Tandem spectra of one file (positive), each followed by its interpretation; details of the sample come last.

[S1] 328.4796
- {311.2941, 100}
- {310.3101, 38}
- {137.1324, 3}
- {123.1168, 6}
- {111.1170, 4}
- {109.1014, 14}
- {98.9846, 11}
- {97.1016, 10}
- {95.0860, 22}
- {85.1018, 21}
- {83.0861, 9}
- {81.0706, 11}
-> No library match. Formula: undetermined. By mass alone: 123.1168 C9H15+, 109.1014 C8H13+, 97.1016 C7H13+, 95.0860 C7H11+, 85.1018 C6H13+, 83.0861 C6H11+, 81.0706 C6H9+. RT 412 s.

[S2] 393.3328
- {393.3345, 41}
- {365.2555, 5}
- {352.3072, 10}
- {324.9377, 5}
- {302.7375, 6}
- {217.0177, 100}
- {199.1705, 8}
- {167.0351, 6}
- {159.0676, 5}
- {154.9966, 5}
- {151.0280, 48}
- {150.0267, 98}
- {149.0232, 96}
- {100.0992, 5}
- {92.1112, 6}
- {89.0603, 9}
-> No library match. Formula: undetermined. By mass alone: 159.0676 C8H7N4+, 89.0603 C4H9O2+. RT 413 s.

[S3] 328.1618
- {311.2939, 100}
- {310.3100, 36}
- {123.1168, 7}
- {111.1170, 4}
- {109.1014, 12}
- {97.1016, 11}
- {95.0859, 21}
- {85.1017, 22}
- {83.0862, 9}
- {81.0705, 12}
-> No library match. Formula: undetermined. By mass alone: 123.1168 C9H15+, 109.1014 C8H13+, 97.1016 C7H13+, 95.0859 C7H11+, 85.1017 C6H13+, 83.0862 C6H11+, 81.0705 C6H9+. RT 411 s.

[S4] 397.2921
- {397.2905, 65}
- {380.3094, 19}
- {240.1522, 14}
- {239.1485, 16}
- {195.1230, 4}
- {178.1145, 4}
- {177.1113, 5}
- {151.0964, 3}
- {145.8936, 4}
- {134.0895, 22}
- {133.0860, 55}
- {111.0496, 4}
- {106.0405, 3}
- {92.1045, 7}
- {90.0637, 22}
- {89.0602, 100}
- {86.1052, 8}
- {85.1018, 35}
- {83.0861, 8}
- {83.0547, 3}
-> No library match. Formula: undetermined. By mass alone: 133.0860 C6H13O3+, 89.0602 C4H9O2+, 85.1018 C6H13+, 83.0861 C6H11+. Possible markers: 133.0860 (polyethylene glycol unit), 89.0602 (polyethylene glycol unit). RT 409 s.

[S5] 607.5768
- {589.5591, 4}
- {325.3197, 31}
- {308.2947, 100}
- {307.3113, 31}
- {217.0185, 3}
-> Ion formula C38H75N2O3+; adduct and structure open. This ion alone may not settle the call. RT 416 s.

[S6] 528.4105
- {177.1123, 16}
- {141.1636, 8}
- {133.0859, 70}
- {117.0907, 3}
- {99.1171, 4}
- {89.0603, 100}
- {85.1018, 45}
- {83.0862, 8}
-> Tentatively CCCCCCCCCCOCCOCCOCCOCCOCCOCCOCCOCCO or a related isomer (C26H54O9, [M+NH4]+). Class: Organooxygen compounds. (p = 0.52). RT 410 s.
Peak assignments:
177.1123 C8H17O4+
141.1636 C10H21+
133.0859 C6H13O3+
89.0603 C4H9O2+
85.1018 C6H13+
83.0862 C6H11+
Chance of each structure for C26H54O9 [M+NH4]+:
CCCCCCCCCCOCCOCCOCCOCCOCCOCCOCCOCCO (0.47)
CC(C)CCCCCCCOCCOCCOCCOCCOCCOCCOCCOCCO (0.08)
CCCCCC(CCC)COCCOCCOCCOCCOCCOCCOCCOCCO (0.04)
none of these (0.41)

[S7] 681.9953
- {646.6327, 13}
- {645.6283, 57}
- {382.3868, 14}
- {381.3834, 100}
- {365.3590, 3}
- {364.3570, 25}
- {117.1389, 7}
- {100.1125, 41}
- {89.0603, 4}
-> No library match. Formula: undetermined. By mass alone: 117.1389 C6H17N2+, 100.1125 C6H14N+. RT 418 s.

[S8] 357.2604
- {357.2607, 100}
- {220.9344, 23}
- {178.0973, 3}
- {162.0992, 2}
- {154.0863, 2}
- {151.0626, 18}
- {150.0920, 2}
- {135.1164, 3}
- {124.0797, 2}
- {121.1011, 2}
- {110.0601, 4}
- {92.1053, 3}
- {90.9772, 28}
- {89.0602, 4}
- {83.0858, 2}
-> Ion formula C18H38NaO5+; adduct and structure open. This ion alone may not settle the call. RT 415 s.

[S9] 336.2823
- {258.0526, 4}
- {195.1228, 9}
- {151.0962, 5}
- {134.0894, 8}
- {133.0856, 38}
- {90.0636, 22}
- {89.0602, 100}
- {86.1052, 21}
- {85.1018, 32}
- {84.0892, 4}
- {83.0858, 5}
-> Likely formula C18H38O5 ([M+H]+, ion C18H39O5+). What was isolated is the M+1 isotope of that ion. (p = 0.91). RT 411 s.

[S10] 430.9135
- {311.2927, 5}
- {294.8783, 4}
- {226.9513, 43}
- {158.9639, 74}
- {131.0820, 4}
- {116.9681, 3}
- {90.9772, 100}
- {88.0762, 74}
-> Probably not a sample metabolite as such: salt cluster ion, C6H6O12Na7+. (p = 0.84). RT 407 s.

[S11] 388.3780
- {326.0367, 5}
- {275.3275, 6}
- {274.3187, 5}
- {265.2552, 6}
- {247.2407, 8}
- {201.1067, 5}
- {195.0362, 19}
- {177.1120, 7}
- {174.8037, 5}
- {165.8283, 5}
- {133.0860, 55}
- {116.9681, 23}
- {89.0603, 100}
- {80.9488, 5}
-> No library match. Formula: undetermined. By mass alone: 133.0860 C6H13O3+, 89.0603 C4H9O2+. Possible markers: 133.0860 (polyethylene glycol unit), 89.0603 (polyethylene glycol unit). RT 417 s.

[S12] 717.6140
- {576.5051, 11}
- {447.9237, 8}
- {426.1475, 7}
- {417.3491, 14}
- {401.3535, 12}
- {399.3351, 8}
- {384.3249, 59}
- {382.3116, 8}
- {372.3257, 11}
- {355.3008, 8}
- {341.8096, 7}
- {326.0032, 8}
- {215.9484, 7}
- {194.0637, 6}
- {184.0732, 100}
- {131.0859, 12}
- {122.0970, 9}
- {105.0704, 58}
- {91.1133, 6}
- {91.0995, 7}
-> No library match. Formula: undetermined. By mass alone: 131.0859 C10H11+, 122.0970 C8H12N+, 105.0704 C8H9+. RT 417 s.

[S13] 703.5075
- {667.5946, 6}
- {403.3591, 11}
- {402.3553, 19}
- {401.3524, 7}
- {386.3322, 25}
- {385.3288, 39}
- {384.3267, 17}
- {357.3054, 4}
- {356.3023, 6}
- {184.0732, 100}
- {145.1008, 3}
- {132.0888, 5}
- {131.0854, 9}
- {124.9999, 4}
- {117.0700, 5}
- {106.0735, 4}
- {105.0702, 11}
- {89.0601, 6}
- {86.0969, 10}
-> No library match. Formula: undetermined. By mass alone: 105.0702 C8H9+, 89.0601 C4H9O2+, 86.0969 C5H12N+. RT 409 s.

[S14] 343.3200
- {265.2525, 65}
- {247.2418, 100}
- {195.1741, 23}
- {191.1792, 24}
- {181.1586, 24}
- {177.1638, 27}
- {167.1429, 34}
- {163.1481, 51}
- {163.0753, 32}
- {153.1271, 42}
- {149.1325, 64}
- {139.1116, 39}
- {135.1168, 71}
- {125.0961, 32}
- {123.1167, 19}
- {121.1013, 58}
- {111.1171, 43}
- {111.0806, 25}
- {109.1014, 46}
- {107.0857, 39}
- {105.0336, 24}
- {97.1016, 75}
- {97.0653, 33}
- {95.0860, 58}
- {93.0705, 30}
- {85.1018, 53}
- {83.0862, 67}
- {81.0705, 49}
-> Likely formula C21H42O3 ([M+H]+, ion C21H43O3+). Class: Fatty Acyls. (p = 0.99). RT 416 s.
Peak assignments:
181.1586 C12H21O+
177.1638 C13H21+
167.1429 C11H19O+
163.1481 C12H19+
153.1271 C10H17O+
149.1325 C11H17+
139.1116 C9H15O+
135.1168 C10H15+
125.0961 C8H13O+
123.1167 C9H15+
121.1013 C9H13+
111.1171 C8H15+
111.0806 C7H11O+
109.1014 C8H13+
107.0857 C8H11+
97.1016 C7H13+
97.0653 C6H9O+
95.0860 C7H11+
93.0705 C7H9+
85.1018 C6H13+
83.0862 C6H11+
81.0705 C6H9+

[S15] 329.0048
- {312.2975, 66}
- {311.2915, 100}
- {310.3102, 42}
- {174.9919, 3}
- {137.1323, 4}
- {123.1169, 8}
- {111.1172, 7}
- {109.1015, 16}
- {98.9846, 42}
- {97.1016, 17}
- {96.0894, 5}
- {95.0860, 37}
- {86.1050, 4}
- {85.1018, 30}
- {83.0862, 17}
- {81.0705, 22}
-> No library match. Formula: undetermined. By mass alone: 123.1169 C9H15+, 111.1172 C8H15+, 109.1015 C8H13+, 97.1016 C7H13+, 95.0860 C7H11+, 85.1018 C6H13+, 83.0862 C6H11+, 81.0705 C6H9+. RT 411 s.

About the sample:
Source: Homo sapiens
MS platform: Exactive (Thermo Scientific)
Preparation in this study: Lipids extracted from cells, resuspended in chloroform/methanol 2:1; Ultimate 3000 UHPLC, Accucore C18 reverse phase column, Q Exactive Orbitrap, positive ESI, m/z 250-1800.
Material: hepatoma cells
Extract: chloroform/methanol
Strain: HepG2
Treatment: untreated control
Title: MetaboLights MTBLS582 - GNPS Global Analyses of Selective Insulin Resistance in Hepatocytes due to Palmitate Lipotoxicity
